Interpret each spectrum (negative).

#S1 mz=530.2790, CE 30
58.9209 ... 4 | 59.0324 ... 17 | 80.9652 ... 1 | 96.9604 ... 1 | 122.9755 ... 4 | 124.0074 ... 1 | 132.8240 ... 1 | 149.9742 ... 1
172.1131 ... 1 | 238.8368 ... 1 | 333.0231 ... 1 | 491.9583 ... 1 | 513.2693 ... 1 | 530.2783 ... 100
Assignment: Ion formula probably C26H44NO8S-. A better scan would help confirm this. Eluted at 4.0 min.

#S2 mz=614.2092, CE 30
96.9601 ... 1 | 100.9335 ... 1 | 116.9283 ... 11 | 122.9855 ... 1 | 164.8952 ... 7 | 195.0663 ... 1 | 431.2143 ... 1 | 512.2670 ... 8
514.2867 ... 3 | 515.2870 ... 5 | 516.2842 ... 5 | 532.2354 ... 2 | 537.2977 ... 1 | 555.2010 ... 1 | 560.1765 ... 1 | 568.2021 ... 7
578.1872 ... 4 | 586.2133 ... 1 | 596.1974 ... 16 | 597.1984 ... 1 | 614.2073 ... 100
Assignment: Losses from the precursor: H2O to 596.1974, 2 H2O to 578.1872. Eluted at 4.1 min.

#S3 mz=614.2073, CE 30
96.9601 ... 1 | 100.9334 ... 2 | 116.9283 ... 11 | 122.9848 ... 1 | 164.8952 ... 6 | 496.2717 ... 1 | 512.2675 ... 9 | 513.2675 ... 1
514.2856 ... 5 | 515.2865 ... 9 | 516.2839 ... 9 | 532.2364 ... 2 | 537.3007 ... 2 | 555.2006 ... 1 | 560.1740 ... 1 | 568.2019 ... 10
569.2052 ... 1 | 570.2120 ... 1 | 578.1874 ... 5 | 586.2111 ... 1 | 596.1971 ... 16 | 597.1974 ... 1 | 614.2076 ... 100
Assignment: Ion formula probably C26H41NNaO10S2-. Another ion of the same compound would help confirm this. Eluted at 4.0 min.

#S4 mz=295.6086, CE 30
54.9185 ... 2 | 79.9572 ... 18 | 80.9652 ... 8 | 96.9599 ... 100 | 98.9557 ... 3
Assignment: Reads as inorganic or metal-containing ion. Estimated probability 0.80. Eluted at 4.0 min.

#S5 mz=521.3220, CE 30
55.9245 ... 1 | 57.9257 ... 4 | 80.9649 ... 1 | 96.0093 ... 1 | 114.0195 ... 4 <C4H4NO3-> | 131.0461 ... 5 <C4H7N2O3-> | 406.2955 ... 3 <C24H40NO4- loss of C4H5NO3> | 477.3348 ... 1
503.3118 ... 24 <C28H43N2O6- loss of H2O> | 504.3094 ... 2 | 521.3219 ... 100 <C28H45N2O7- precursor>
Assignment: Likely Asn-CA, CC(CCC(=O)NC(CC(N)=O)C(=O)O)C1CCC2C3C(O)CC4CC(O)CCC4(C)C3CC(O)C12C or a close isomer (C28H46N2O7, [M-H]-). Likely class: Steroids and steroid derivatives. Estimated probability 0.80. Eluted at 4.1 min.

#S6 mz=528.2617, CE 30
96.9600 ... 1 <HO4S-> | 122.9752 ... 1 <C2H3O4S-> | 124.0072 ... 1 <C2H6NO3S-> | 528.2616 ... 100 <C26H42NO8S- precursor>
Assignment: C26H42NO8S-; most likely C26H43NO8S as [M-H]-. No structure assigned. Likely class: Steroids and steroid derivatives. A better scan would help confirm this. Estimated probability 0.76. Eluted at 4.1 min.
Candidates for C26H43NO8S [M-H]-, with the chance of each: CC(C=CC(=O)NCCS(=O)(=O)O)C1CCC2C3C(O)C(O)C4CC(O)CCC4(C)C3CC(O)C12C: 26%; CC(CCC(=O)NCCS(=O)(=O)O)C1CCC2C3C(O)C(O)C4CC(=O)CCC4(C)C3CC(O)C12C: 3%; none of these: 71%

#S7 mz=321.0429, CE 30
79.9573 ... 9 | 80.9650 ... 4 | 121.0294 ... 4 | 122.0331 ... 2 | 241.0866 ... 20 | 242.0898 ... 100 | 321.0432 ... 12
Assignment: C15H13O6S-; most likely C15H14O6S as [M-H]-. No structure assigned. Much of the strong signal is not assigned to this ion. Eluted at 4.1 min.

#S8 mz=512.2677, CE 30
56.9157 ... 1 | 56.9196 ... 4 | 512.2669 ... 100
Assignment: Ion formula probably C26H42NO7S-. Another ion of the same compound would help confirm this. Eluted at 4.0 min.

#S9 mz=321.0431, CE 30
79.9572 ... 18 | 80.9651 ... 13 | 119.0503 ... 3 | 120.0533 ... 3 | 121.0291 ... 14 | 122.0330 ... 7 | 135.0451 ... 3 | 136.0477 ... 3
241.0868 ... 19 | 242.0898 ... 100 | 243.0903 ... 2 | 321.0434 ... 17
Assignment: C15H13O6S-; most likely C15H14O6S as [M-H]-. No structure assigned. Much of the strong signal is not assigned to this ion. Eluted at 4.0 min.

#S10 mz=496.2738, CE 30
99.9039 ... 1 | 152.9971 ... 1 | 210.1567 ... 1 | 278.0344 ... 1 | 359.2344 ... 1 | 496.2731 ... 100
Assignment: Ion formula probably C26H42NO6S-. Another ion of the same compound would help confirm this. Eluted at 4.0 min.

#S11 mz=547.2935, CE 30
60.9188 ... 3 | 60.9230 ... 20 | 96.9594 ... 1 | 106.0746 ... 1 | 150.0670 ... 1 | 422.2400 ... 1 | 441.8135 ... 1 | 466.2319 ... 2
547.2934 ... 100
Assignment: Ion formula probably C27H49O7P2-. A better scan would help confirm this. Eluted at 4.0 min.

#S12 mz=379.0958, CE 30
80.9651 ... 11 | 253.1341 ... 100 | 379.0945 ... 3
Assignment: Formula candidates: C17H19N2O6S- (score 0.73, explains 86%). Top candidate: [M-H]- of C17H20N2O6S. If C17H19N2O6S-: main product ions: 253.1341 C16H17N2O-, 80.9651 HO3S-. Eluted at 4.0 min.

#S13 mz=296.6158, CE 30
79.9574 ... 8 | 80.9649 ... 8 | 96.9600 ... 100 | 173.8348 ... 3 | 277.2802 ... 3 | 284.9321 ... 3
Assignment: Reads as multiply charged ion. Another ion of the same compound would help confirm this. Estimated probability 0.90. Eluted at 4.0 min.

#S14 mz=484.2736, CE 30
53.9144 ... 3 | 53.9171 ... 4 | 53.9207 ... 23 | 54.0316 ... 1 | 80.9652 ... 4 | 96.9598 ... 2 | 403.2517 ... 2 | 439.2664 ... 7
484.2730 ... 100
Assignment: Ion formula probably C25H42NO6S-. Another ion of the same compound would help confirm this. Eluted at 4.0 min.

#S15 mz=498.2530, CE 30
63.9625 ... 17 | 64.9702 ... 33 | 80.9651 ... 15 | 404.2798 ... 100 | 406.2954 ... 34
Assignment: Formula candidates: C25H40NO7S- (score 0.33, explains 100%). Eluted at 4.1 min.

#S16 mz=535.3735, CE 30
127.0511 ... 1 <C5H7N2O2-> | 145.0616 ... 2 <C5H9N2O3-> | 145.0979 ... 7 <C6H13N2O2-> | 473.3302 ... 1 | 517.3249 ... 1 | 535.3738 ... 100 <C30H51N2O6- precursor>
Assignment: Likely Lys-CA, CC(CCC(=O)NC(CCCCN)C(=O)O)C1CCC2C3C(O)CC4CC(O)CCC4(C)C3CC(O)C12C or a close isomer (C30H52N2O6, [M-H]-). Likely class: Steroids and steroid derivatives. Estimated probability 0.79. Eluted at 4.1 min.
Candidates for C30H52N2O6 [M-H]-, with the chance of each: Lys-CA, CC(CCC(=O)NC(CCCCN)C(=O)O)C1CCC2C3C(O)CC4CC(O)CCC4(C)C3CC(O)C12C: 12%; CC(CCC(=O)NC(CCCCN)C(=O)O)C1C(O)CC2C3C(O)CC4CC(O)CCC4(C)C3CCC21C (in silico): 7%; none of these: 81%

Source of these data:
Species: Mus musculus
Instrument: Thermo Orbitrap Exploris 120
Study design: Young mice were gavaged with sodium fluoride at low or high dose or with saline for 8 weeks to test how fluoride affects the intestinal barrier and gut microbiota. Ileal contents were profiled by untargeted metabolomics to link metabolite changes to barrier and cytoskeleton effects.
Sample metadata: extract: 80% methanol-water; time: 8 weeks; dose: 0 mg/kg; treatment: saline control (gavage); strain: C57BL/6J; material: ileal contents
Dataset: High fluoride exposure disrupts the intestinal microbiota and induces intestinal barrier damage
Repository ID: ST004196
